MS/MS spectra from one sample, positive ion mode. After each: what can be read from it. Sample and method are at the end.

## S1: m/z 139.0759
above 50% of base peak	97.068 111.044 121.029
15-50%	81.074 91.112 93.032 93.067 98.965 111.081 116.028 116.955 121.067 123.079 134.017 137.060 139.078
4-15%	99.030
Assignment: Composition C8H11O2+; not identified further. Retention time: 1.2 min.

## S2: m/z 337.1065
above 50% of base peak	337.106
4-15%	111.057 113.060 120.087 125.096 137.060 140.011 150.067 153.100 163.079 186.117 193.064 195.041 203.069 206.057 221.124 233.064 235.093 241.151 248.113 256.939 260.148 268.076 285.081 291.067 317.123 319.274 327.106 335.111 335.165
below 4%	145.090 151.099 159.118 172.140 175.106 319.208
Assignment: Composition C18H18NaO5+; not identified further. Another ion of the same compound would help confirm this. Retention time: 2.0 min.

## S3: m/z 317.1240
above 50% of base peak	149.061 [C9H9O2+]
15-50%	150.065 315.204
4-15%	93.039 95.063 105.034 [C7H5O+] 109.067 [C7H9O+] 113.069 118.084 124.117 127.041 [C6H7O3+] 128.073 138.999 139.067 141.094 [C8H13O2+] 149.902 151.072 175.112 [C12H15O+] 175.156 183.059 194.058 197.082 [C10H13O4+] 209.080 221.084 [C12H13O4+ (C2H8O4 lost)] 223.127 227.093 [C11H15O5+ (C3H6O3 lost)] 251.095 [C13H15O5+ (CH6O3 lost)] 252.993 263.090 263.126 265.145 276.070 281.104 [C14H17O6+ (2 H2O lost)] 283.161 285.061 285.178
Assignment: C14H21O8+; most likely C14H20O8 as [M+H]+. No structure assigned. This scan alone may not settle the call. Estimated probability 0.78. Retention time: 2.3 min.

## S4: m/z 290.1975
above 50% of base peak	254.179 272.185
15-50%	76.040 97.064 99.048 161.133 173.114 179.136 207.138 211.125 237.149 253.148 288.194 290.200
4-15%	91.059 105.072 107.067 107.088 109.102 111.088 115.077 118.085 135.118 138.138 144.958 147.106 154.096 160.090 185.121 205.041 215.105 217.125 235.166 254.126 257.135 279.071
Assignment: Tentative composition C14H28NO5+. This scan alone may not settle the call. Retention time: 2.7 min.

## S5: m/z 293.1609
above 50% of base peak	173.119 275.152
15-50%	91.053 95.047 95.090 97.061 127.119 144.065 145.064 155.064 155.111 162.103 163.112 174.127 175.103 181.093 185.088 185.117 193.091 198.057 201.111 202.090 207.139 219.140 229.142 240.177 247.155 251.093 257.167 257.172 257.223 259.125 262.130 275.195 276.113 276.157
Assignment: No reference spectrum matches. Candidate ion formulas, none certain: C14H21N4O3+, score 0.12. Losses from the precursor: H2O to 275.152, CH2O2 to 247.155. Retention time: 2.8 min.

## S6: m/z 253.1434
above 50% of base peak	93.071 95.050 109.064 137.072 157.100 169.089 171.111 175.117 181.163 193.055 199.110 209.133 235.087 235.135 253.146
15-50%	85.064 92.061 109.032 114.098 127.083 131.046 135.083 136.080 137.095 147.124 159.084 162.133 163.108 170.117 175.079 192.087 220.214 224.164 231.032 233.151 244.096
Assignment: Tentative composition C14H21O4+. This spectrum alone may not be enough to confirm it. Much of the strong signal is not assigned to this ion. Retention time: 2.9 min.

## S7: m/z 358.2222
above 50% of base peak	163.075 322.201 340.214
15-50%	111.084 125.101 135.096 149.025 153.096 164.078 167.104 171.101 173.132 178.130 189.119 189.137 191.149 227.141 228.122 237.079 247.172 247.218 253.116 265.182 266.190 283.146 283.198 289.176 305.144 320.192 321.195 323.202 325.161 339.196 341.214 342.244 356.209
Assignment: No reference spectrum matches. Formula: undetermined. Losses from the precursor: H2O to 340.214, 2 H2O to 322.201. Retention time: 2.9 min.

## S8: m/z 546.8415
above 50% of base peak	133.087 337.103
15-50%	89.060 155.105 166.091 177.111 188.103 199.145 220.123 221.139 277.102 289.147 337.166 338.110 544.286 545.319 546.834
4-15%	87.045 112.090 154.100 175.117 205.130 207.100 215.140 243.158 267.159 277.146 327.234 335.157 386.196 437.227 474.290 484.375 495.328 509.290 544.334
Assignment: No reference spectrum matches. Formula: undetermined. Low-mass fragments fit 89.060 C4H9O2+, 87.045 C4H7O2+. Commonly read as 89.060 (polyethylene glycol unit), though other structures fit. Retention time: 3.5 min.

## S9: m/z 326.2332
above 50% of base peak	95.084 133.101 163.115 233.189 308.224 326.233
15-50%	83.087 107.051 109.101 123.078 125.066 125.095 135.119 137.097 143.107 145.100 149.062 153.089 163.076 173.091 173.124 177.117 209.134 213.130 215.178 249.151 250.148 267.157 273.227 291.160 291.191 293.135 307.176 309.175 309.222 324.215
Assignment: Tentative composition C18H32NO4+. Retention time: 3.6 min.

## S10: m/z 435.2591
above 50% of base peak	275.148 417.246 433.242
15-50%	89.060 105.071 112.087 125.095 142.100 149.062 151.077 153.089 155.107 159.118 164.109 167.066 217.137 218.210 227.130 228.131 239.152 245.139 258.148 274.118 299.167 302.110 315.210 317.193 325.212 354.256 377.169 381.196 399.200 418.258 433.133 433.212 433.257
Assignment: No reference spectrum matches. Formula: undetermined. Low-mass fragments fit 105.071 C8H9+, 89.060 C4H9O2+. Commonly read as 89.060 (polyethylene glycol unit), though other structures fit. Retention time: 4.0 min.

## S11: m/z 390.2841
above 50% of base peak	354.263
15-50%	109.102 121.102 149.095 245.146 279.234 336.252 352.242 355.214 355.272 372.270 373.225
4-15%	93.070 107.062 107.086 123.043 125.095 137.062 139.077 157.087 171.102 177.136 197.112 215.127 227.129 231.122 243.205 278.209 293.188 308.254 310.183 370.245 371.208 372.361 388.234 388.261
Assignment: Tentative composition C20H40NO6+. This scan alone may not settle the call. Retention time: 4.0 min.

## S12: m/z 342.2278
above 50% of base peak	189.113 [C9H17O4+] 228.123 [C11H18NO4+] 249.185 [C16H25O2+ (C2H7NO3 lost)] 324.218 [C18H30NO4+ (H2O lost)] 342.229 [precursor]
15-50%	95.086 [C7H11+] 123.081 [C8H11O+] 125.096 [C8H13O+] 163.076 [C10H11O2+] 171.103 [C9H15O3+] 193.158 [C13H21O+] 250.180 [C15H24NO2+ (C3H8O3 lost)] 267.196 [C16H27O3+ (C2H5NO2 lost)] 268.192 [C15H26NO3+ (C3H6O2 lost)] 325.221
4-15%	76.039 [C2H6NO2+] 97.103 [C7H13+] 107.085 [C8H11+] 109.102 [C8H13+] 121.102 [C9H13+] 141.091 [C8H13O2+] 147.121 157.089 [C8H13O3+] 164.078 167.108 [C10H15O2+] 172.104 175.149 [C13H19+] 177.129 [C12H17O+] 182.118 [C10H16NO2+] 191.146 [C13H19O+] 200.129 [C10H18NO3+] 229.126 306.211 [C18H28NO3+ (2 H2O lost)] 307.190 [C18H27O4+ (H2O + NH3 lost)] 309.209 327.225
Assignment: C18H32NO5+; most likely C18H31NO5 as [M+H]+. No structure assigned. Estimated probability 0.87. Retention time: 4.4 min.

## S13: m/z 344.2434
above 50% of base peak	163.075 [C10H11O2+] 326.231
15-50%	95.086 [C7H11+] 105.034 [C7H5O+] 171.101 [C9H15O3+] 189.113 [C9H17O4+] 233.193 [C16H25O+] 251.202 [C16H27O2+ (C2H7NO3 lost)] 269.210 270.241 284.218 308.227 [C18H30NO3+ (2 H2O lost)] 309.226 324.220 327.235 344.240
4-15%	76.037 106.036 121.100 135.081 [C9H11O+] 135.117 [C10H15+] 137.096 [C9H13O+] 164.078 175.148 [C13H19+] 193.159 [C13H21O+] 229.126 235.205 [C16H27O+] 249.190 [C16H25O2+ (C2H9NO3 lost)] 263.202 [C17H27O2+ (CH7NO3 lost)] 267.198 [C16H27O3+ (C2H7NO2 lost)] 268.204 291.197 [C18H27O3+ (2 H2O + NH3 lost)] 293.208 298.246 329.191 342.230
Assignment: Tentative composition C18H34NO5+. This scan alone may not settle the call. Estimated probability 0.81. Retention time: 4.5 min.

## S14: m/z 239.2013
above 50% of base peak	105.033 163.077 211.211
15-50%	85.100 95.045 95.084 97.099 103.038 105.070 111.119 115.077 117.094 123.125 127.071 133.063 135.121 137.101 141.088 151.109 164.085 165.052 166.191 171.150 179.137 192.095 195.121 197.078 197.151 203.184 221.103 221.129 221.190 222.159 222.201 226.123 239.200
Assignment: Tentative composition C15H27O2+. Another ion of the same compound would help confirm this. Much of the strong signal is not assigned to this ion. Retention time: 4.9 min.

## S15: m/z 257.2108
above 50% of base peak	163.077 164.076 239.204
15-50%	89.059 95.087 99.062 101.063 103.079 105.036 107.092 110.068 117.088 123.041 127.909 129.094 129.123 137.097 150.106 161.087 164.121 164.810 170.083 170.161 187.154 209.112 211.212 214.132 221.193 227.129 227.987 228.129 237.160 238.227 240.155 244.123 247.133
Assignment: Tentative composition C15H29O3+. This scan alone may not settle the call. Much of the strong signal is not assigned to this ion. Retention time: 4.9 min.

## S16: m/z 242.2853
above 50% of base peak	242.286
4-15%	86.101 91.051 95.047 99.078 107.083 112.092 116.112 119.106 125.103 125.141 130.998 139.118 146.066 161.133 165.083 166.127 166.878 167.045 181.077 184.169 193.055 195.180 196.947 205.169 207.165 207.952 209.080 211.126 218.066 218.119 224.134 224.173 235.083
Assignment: Tentative composition C16H36N+. Retention time: 5.0 min.

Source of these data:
Organism: Homo sapiens
Acquired on: maXis
Preparation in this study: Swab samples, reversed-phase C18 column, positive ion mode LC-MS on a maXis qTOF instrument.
Material: swab, ear
Method: C18 column, positive mode, maXis
Project: Surferbiome Morocco
